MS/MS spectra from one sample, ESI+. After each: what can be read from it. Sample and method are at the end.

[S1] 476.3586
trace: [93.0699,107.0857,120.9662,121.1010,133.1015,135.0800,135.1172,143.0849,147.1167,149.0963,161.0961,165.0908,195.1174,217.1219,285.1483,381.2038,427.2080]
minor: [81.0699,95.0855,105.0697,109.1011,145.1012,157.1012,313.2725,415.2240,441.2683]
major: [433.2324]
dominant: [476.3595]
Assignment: Tentative composition C25H50NO7+. This scan alone may not settle the call. Confidence 0.67. Retention 610 s.
Peaks: m/z 81.0699 C6H9+; m/z 93.0699 C7H9+; m/z 95.0855 C7H11+; m/z 105.0697 C8H9+; m/z 107.0857 C8H11+; m/z 109.1011 C8H13+; m/z 121.1010 C9H13+; m/z 133.1015 C10H13+; m/z 135.0800 C9H11O+; m/z 135.1172 C10H15+; m/z 143.0849 C11H11+; m/z 145.1012 C11H13+; m/z 147.1167 C11H15+; m/z 149.0963 C10H13O+; m/z 157.1012 C12H13+; m/z 161.0961 C11H13O+; m/z 165.0908 C10H13O2+; m/z 195.1174 C15H15+; m/z 217.1219 C14H17O2+; m/z 313.2725 C19H37O3+; m/z 476.3595 precursor

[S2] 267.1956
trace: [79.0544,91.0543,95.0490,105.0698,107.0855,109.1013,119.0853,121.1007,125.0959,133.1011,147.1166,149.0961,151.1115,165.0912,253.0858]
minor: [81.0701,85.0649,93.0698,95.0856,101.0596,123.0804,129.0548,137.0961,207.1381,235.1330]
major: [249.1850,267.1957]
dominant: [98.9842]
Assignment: Ion C16H27O3+, likely [M+H]+ of C16H26O3; structure open. Confidence 0.87. Retention 611 s.
Peaks: m/z 79.0544 C6H7+; m/z 81.0701 C6H9+; m/z 85.0649 C5H9O+; m/z 93.0698 C7H9+; m/z 95.0856 C7H11+; m/z 101.0596 C5H9O2+; m/z 107.0855 C8H11+; m/z 121.1007 C9H13+; m/z 123.0804 C8H11O+; m/z 129.0548 C6H9O3+; m/z 133.1011 C10H13+; m/z 137.0961 C9H13O+; m/z 149.0961 C10H13O+; m/z 207.1381 C13H19O2+; m/z 249.1850 C16H25O2+; m/z 267.1957 precursor

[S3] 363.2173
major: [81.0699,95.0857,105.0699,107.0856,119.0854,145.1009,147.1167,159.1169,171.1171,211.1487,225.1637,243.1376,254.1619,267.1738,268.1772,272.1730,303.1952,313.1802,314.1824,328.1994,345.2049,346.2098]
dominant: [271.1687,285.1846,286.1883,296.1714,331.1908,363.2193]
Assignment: Tentative composition C21H31O5+. Confidence 0.72. Retention 612 s.
Peaks: m/z 81.0699 C6H9+; m/z 95.0857 C7H11+; m/z 105.0699 C8H9+; m/z 107.0856 C8H11+; m/z 119.0854 C9H11+; m/z 145.1009 C11H13+; m/z 147.1167 C11H15+; m/z 159.1169 C12H15+; m/z 171.1171 C13H15+; m/z 211.1487 C16H19+; m/z 225.1637 C17H21+; m/z 243.1376 C16H19O2+; m/z 267.1738 C19H23O+; m/z 271.1687 C18H23O2+; m/z 285.1846 C19H25O2+; m/z 303.1952 C19H27O3+; m/z 313.1802 C20H25O3+; m/z 331.1908 C20H27O4+; m/z 345.2049 C21H29O4+; m/z 363.2193 precursor

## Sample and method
Source given for the study: environmental samples
Acquired on: Q Exactive
Extract: solid phase extraction (PPL), methanol
Material: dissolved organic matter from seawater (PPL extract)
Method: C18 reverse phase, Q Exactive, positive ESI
Data set: Lab ETNP 2017 and 2018
